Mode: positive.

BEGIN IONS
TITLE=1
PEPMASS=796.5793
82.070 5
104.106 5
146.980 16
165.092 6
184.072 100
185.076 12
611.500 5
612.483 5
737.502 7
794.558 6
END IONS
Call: Ion formula probably C45H83NO8P+. RT = 6.4 min.
Peaks:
- 104.106 C5H14NO+
- 184.072 C5H15NO4P+

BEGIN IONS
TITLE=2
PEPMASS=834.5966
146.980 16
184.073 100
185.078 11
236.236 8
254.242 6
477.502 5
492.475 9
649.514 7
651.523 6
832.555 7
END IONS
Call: C48H85NO8P+; most likely C48H84NO8P as [M+H]+. No structure assigned. RT = 6.4 min.
Peaks:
- 184.073 C5H15NO4P+
- 236.236 C16H30N+
- 477.502 C33H65O+
- 492.475 C32H62NO2+

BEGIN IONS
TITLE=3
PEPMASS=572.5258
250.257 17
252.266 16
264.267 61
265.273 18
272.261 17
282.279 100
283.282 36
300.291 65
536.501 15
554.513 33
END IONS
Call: Ion formula probably C34H70NO5+. A better scan would help confirm this. RT = 7.6 min.
Peaks:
- 264.267 C18H34N+
- 282.279 C18H36NO+
- 536.501 C34H66NO3+ (loss of 2 H2O)
- 554.513 C34H68NO4+ (loss of H2O)

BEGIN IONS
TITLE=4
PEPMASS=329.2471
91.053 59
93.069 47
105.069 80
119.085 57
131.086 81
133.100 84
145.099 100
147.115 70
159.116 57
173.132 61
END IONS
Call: The ion is C22H33O2+. RT = 5.4 min.
Peaks:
- 91.053 C7H7+
- 93.069 C7H9+
- 105.069 C8H9+
- 119.085 C9H11+
- 131.086 C10H11+ (loss of C12H22O2)
- 133.100 C10H13+ (loss of C12H20O2)
- 147.115 C11H15+ (loss of C11H18O2)
- 159.116 C12H15+ (loss of C10H18O2)
- 173.132 C13H17+ (loss of C9H16O2)

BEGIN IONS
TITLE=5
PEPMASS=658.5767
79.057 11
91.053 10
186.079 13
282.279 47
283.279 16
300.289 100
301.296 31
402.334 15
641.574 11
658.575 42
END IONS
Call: Tentatively the lipid Cer 42:5;O3 (C42H75NO4, [M+H]+). RT = 6.1 min.
Peaks:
- 91.053 C7H7+
- 282.279 C18H36NO+
- 300.289 C18H38NO2+
- 402.334 C26H44NO2+
- 641.574 C42H75NO3+•
- 658.575 precursor

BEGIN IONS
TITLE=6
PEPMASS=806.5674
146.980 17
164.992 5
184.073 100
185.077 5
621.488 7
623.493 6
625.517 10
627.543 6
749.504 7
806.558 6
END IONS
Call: C46H81NO8P+; most likely C46H80NO8P as [M+H]+. No structure assigned. RT = 6.7 min.
Peaks:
- 184.073 C5H15NO4P+
- 627.543 C38H76O4P+ (loss of C8H5NO4)
- 749.504 C43H74O8P+ (loss of C3H7N)
- 806.558 precursor

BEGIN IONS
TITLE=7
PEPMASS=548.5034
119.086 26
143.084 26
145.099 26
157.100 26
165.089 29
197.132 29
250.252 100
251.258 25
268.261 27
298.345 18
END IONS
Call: Ion formula probably C35H66NO3+. RT = 7.6 min.
Peaks:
- 119.086 C9H11+
- 143.084 C11H11+
- 157.100 C12H13+
- 197.132 C15H17+
- 250.252 C17H32N+
- 268.261 C17H34NO+
- 298.345 C20H44N+

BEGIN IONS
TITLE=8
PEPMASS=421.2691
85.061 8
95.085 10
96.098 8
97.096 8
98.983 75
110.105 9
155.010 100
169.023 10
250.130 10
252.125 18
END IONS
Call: Ion formula probably C21H42O6P+. A better scan would help confirm this. RT = 5.2 min.
Chance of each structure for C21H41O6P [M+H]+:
- CPA(18:0/0:0), CCCCCCCCCCCCCCCCCC(=O)OCC1COP(=O)(O)O1 0.22
- CCCCCCCC=CCCCCCCCCC1OCC(COP(=O)(O)O)O1 0.08
- CCCCCCCCC=CCCCCCCCC1OCC(COP(=O)(O)O)O1 0.05
- not listed 0.65
Peaks:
- 95.085 C7H11+
- 155.010 C3H8O5P+

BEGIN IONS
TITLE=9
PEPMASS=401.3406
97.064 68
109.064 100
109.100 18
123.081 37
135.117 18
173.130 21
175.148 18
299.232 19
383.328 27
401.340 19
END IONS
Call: C27H45O2+; most likely C27H44O2 as [M+H]+. No structure assigned. RT = 5.7 min.
Chance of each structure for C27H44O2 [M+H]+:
- CC(C)CC(O)CC(C)C1CCC2C3CCC4=CC(=O)CCC4(C)C3CCC12C 0.35
- CC(C)CCCC(C)C1(O)CCC2C3CCC4=CC(=O)CCC4(C)C3CCC21C 0.07
- 3-oxocholest-4-en-26-ol, CC(CO)CCCC(C)C1CCC2C3CCC4=CC(=O)CCC4(C)C3CCC12C 0.05
- not listed 0.53
Peaks:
- 97.064 C6H9O+
- 109.064 C7H9O+
- 109.100 C8H13+
- 135.117 C10H15+
- 175.148 C13H19+
- 383.328 C27H43O+ (loss of H2O)
- 401.340 precursor

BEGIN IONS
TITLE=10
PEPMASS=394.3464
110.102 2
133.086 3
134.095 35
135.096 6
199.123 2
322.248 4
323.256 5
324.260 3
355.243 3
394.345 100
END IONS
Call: C28H44N+; most likely C28H43N as [M+H]+. No structure assigned. A better scan would help confirm this. RT = 7.4 min.
Chance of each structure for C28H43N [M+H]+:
- DODPA, CC(C)(C)CC(C)(C)c1ccc(Nc2ccc(C(C)(C)CC(C)(C)C)cc2)cc1 0.30
- CCCCCC(C)(C)c1ccc(Nc2ccc(C(C)(C)CCCCC)cc2)cc1 0.11
- CCC(C)(C)C(C)(C)c1ccc(Nc2ccc(C(C)(C)C(C)(C)CC)cc2)cc1 0.04
- not listed 0.55
Peaks:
- 134.095 C9H12N+
- 394.345 precursor

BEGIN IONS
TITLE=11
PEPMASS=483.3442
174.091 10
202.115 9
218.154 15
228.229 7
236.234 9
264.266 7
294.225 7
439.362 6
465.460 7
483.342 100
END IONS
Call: Ion formula probably C29H48NaO4+. This ion alone may not settle the call. RT = 7.1 min

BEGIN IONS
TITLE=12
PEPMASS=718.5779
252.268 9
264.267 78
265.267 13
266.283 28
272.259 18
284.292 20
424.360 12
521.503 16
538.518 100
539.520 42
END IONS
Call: Probably HexCer 34:0;O3, C40H79NO9, as [M+H]+. RT = 7.4 min.
Peaks:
- 252.268 C17H34N+
- 264.267 C18H34N+
- 266.283 C18H36N+
- 521.503 C38H65+ (loss of C2H15NO9)
- 538.518 C34H68NO3+ (loss of C6H12O6)

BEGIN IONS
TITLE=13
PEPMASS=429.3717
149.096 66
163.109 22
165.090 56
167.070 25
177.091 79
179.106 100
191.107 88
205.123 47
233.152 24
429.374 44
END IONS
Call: Ion formula probably C29H49O2+. RT = 7.3 min.
Peaks:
- 149.096 C10H13O+
- 165.090 C10H13O2+
- 177.091 C11H13O2+
- 179.106 C11H15O2+
- 191.107 C12H15O2+
- 233.152 C15H21O2+ (loss of C14H28)
- 429.374 precursor

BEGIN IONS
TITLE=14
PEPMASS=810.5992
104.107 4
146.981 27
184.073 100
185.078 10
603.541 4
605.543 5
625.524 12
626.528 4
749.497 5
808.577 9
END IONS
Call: C46H85NO8P+; most likely C46H84NO8P as [M+H]+. No structure assigned. Likely class: Glycerophospholipids. RT = 6.7 min.
Peaks:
- 104.107 C5H14NO+
- 184.073 C5H15NO4P+

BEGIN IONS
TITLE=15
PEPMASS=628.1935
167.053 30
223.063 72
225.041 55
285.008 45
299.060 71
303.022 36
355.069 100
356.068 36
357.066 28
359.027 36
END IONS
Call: Reads as siloxane background ion. RT = 6.6 min

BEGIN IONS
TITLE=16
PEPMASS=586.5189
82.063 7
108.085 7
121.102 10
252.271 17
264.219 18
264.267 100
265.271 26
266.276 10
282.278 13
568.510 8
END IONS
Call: C38H68NO3+; most likely C38H67NO3 as [M+H]+. No structure assigned. RT = 7.7 min.
Peaks:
- 264.267 C18H34N+
- 282.278 C18H36NO+

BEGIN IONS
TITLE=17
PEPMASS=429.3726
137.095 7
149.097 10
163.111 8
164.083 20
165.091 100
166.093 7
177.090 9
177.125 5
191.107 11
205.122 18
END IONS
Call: C29H49O2+; most likely C29H48O2 as [M+H]+. No structure assigned. RT = 8.0 min.
Chance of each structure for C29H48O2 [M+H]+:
- C=C(C)CCCC(C)CCCC(C)CCCC1(C)CCc2c(C)c(O)c(C)c(C)c2O1 0.30
- C=C(C)C(CCC(C)CCCC(C)C)CCC1(C)CCc2c(C)c(O)c(C)c(C)c2O1 0.03
- not listed 0.67
Peaks:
- 137.095 C9H13O+
- 163.111 C11H15O+
- 164.083 C10H12O2+•
- 165.091 C10H13O2+
- 177.090 C11H13O2+
- 191.107 C12H15O2+
- 205.122 C13H17O2+

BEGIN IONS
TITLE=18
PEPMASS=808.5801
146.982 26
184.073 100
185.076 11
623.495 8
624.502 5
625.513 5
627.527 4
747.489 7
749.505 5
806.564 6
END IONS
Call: Tentatively the lipid PC 38:5 (C46H82NO8P, [M+H]+). RT = 5.9 min.
Peaks:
- 184.073 C5H15NO4P+
- 623.495 C34H72O7P+ (loss of C12H11NO)
- 749.505 C43H74O8P+ (loss of C3H9N)

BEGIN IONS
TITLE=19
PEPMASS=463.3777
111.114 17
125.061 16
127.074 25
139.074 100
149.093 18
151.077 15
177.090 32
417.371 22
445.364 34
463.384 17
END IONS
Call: Ion formula probably C29H51O4+. RT = 7.0 min.
Chance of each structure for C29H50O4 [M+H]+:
- Alpha-Tocospiro A, CC(=O)C1(O)C(C)=C(C)C(=O)C12CCC(C)(CCCC(C)CCCC(C)CCCC(C)C)O2 0.23
- CC(=O)C12OC(C)(CCCC(C)CCCC(C)CCCC(C)C)CCC1(O)C(=O)C(C)=C2C 0.11
- CC1=C(C)C2(OO)OC(C)(CCCC(C)CCCC(C)CCCC(C)C)CCC2=C(C)C1=O 0.06
- not listed 0.60
Peaks:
- 139.074 C8H11O2+
- 177.090 C11H13O2+
- 417.371 C28H49O2+ (loss of CH2O2)
- 445.364 C29H49O3+ (loss of H2O)

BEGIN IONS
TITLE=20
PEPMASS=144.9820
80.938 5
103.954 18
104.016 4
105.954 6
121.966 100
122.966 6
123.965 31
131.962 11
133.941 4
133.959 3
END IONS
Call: Reads as inorganic or metal-containing ion. RT = 7.8 min

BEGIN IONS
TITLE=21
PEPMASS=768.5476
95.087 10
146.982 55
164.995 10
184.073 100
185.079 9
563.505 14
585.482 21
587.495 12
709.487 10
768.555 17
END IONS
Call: C43H79NO8P+; most likely C43H78NO8P as [M+H]+. No structure assigned. A better scan would help confirm this. RT = 6.1 min.
Peaks:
- 164.995 C4H6O5P+
- 184.073 C5H15NO4P+
- 563.505 C39H65NO+•
- 768.555 precursor

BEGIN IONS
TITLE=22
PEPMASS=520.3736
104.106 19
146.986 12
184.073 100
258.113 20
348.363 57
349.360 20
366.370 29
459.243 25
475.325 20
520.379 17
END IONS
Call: Ion formula probably C27H55NO6P+. RT = 5.3 min

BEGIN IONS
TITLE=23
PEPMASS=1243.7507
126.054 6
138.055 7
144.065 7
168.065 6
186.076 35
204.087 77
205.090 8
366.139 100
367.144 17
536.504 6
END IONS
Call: Tentatively iGb4Cer t18:0/16:1, CCCCCCC=CCCCCCCCC(=O)NC(COC1OC(CO)C(OC2OC(CO)C(O)C(OC3OC(CO)C(O)C(OC4OC(CO)C(O)C(O)C4NC(C)=O)C3O)C2O)C(O)C1O)C(O)C(O)CCCCCCCCCCCCCC or a related isomer (C60H110N2O24, [M+H]+). Likely class: Sphingolipids. A better scan would help confirm this. RT = 6.3 min.
Peaks:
- 126.054 C6H8NO2+
- 138.055 C7H8NO2+
- 144.065 C6H10NO3+
- 168.065 C8H10NO3+
- 186.076 C8H12NO4+
- 204.087 C8H14NO5+
- 366.139 C14H24NO10+

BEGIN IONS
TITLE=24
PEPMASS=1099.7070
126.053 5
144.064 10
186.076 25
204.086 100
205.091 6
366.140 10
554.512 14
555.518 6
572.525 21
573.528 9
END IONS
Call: Ion formula probably C54H103N2O20+. RT = 6.2 min.
Peaks:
- 126.053 C6H8NO2+
- 144.064 C6H10NO3+
- 186.076 C8H12NO4+
- 204.086 C8H14NO5+

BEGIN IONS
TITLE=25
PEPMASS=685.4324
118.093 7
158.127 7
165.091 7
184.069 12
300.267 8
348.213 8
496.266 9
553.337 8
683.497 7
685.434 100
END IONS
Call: The ion is C42H63NaO4P+. This ion alone may not settle the call. RT = 6.7 min

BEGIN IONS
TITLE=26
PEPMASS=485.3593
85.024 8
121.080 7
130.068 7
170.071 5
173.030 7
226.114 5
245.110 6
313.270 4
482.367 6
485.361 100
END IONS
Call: The ion is C29H50NaO4+. This ion alone may not settle the call. RT = 5.8 min

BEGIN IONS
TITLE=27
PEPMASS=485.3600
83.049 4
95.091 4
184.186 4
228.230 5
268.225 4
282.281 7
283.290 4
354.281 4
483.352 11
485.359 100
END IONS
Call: Ion formula probably C29H50NaO4+. This ion alone may not settle the call. RT = 6.9 min

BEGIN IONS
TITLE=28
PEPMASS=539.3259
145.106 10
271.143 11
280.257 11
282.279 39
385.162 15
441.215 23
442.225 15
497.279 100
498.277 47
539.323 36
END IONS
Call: Ion formula probably C31H49NaO4P+. This ion alone may not settle the call. RT = 7.2 min.
Peaks:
- 441.215 C24H35NaO4P+ (loss of C7H14)
- 442.225 C24H36NaO4P+•
- 497.279 C28H43NaO4P+ (loss of C3H6)
- 539.323 precursor

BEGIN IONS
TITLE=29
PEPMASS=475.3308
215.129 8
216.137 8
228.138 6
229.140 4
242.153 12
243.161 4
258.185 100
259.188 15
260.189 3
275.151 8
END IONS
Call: Ion formula probably C31H43N2O2+. A better scan would help confirm this. RT = 6.7 min.
Peaks:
- 216.137 C14H18NO+
- 228.138 C15H18NO+
- 242.153 C16H20NO+
- 258.185 C17H24NO+

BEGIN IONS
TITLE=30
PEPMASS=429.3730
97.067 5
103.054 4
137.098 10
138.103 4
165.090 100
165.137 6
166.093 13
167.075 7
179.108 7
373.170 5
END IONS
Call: The ion is C29H49O2+. A better scan would help confirm this. RT = 6.6 min.
Peaks:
- 103.054 C8H7+
- 165.090 C10H13O2+

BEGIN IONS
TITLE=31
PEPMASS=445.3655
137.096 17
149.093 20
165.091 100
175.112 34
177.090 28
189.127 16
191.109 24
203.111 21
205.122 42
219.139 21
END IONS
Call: Ion formula probably C29H49O3+. RT = 6.0 min.
Peaks:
- 137.096 C9H13O+
- 165.091 C10H13O2+
- 175.112 C12H15O+
- 177.090 C11H13O2+
- 189.127 C13H17O+
- 205.122 C13H17O2+

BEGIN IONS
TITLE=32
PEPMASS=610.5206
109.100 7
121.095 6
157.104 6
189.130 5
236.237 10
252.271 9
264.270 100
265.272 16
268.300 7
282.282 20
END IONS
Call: Ion formula probably C40H68NO3+. A better scan would help confirm this. RT = 7.6 min

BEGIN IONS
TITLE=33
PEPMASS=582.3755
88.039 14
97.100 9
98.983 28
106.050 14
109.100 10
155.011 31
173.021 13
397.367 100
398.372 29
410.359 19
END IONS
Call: Tentatively the lipid LPS 22:0 (C28H56NO9P, [M+H]+). RT = 5.6 min.
Peaks:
- 88.039 C3H6NO2+
- 97.100 C7H13+
- 98.983 H4O4P+
- 106.050 C3H8NO3+
- 173.021 C3H10O6P+
- 397.367 C25H49O3+ (loss of C3H8NO6P)
- 410.359 C25H48NO3+ (loss of C3H9O6P)

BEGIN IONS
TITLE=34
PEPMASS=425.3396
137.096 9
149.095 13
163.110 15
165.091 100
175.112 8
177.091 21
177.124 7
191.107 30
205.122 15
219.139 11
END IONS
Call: Tentatively alpha-Tocotrienol, CC(C)=CCCC(C)=CCCC(C)=CCCC1(C)CCc2c(C)c(O)c(C)c(C)c2O1 (C29H44O2, [M+H]+). RT = 7.7 min.
Chance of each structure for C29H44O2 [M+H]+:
- alpha-Tocotrienol, CC(C)=CCCC(C)=CCCC(C)=CCCC1(C)CCc2c(C)c(O)c(C)c(C)c2O1 0.67
- not listed 0.33
Peaks:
- 137.096 C9H13O+
- 149.095 C10H13O+
- 163.110 C11H15O+
- 165.091 C10H13O2+
- 175.112 C12H15O+
- 177.091 C11H13O2+
- 191.107 C12H15O2+
- 205.122 C13H17O2+

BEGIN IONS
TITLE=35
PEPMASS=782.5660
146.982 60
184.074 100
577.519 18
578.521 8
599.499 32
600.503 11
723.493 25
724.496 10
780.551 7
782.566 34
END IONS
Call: The ion is C42H82NNaO8P+. Likely class: Glycerophospholipids. RT = 8.0 min.
Peaks:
- 146.982 C2H5NaO4P+
- 723.493 C39H73NaO8P+ (loss of C3H9N)
- 782.566 precursor

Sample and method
Species: Mus musculus
Mass spectrometer: impact
Sample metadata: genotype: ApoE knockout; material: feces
Study: ApoE-Knockout Mice Hypoxia Antibiotics
